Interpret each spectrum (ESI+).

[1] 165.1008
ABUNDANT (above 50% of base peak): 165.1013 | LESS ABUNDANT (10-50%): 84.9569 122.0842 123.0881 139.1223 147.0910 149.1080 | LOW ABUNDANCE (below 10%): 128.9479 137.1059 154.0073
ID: Best ion formula, uncertain: C9H13N2O+. This scan alone may not settle the call. Retention time: 621 s.

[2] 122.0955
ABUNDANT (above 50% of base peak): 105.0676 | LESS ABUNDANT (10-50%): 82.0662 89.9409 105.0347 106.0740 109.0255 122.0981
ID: The ion is C8H12N+. This scan alone may not settle the call. Retention time: 622 s.

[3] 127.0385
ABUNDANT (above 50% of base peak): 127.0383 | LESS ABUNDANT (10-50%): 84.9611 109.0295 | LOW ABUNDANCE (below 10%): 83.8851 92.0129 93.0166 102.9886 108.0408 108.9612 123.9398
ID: Best ion formula, uncertain: C6H7O3+. This scan alone may not settle the call. Retention time: 625 s.

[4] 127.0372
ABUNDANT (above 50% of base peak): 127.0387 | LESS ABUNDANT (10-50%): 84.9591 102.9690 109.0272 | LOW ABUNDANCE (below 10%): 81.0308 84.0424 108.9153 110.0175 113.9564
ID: Reads as inorganic or metal-containing ion. This scan alone may not settle the call. Retention time: 626 s.

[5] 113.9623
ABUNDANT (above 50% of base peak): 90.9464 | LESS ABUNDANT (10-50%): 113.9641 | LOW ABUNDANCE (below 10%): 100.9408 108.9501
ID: Reads as iron adduct ion (FeC2H4NO+). This scan alone may not settle the call. Retention time: 637 s.

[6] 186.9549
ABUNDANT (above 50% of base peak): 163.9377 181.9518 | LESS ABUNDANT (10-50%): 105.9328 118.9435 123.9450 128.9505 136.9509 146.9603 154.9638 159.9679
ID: Best ion formula, uncertain: C4H5Cl2O4+. This scan alone may not settle the call. Much of the strong signal is not assigned to this ion. Retention time: 645 s.

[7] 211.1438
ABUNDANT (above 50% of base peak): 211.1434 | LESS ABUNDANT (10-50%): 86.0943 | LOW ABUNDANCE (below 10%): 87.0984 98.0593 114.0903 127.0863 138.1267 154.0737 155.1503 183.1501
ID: The ion is C11H19N2O2+. Retention time: 646 s.

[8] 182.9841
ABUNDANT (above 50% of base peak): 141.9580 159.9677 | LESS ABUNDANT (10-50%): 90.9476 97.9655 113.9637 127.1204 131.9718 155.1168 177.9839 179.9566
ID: Reads as inorganic or metal-containing ion. This scan alone may not settle the call. Retention time: 648 s.

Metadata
Source given for the study: Escherichia coli
Mass spectrometer: maXis 4G
Preparation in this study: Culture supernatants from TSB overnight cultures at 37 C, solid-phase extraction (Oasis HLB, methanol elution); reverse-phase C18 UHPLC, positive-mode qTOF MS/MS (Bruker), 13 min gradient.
Extract: solid-phase extraction, methanol eluate
Medium: tryptic soy broth
Material: culture supernatant
Study: AMG Bloom Attack
Keywords: bacteria, cultures, bloom
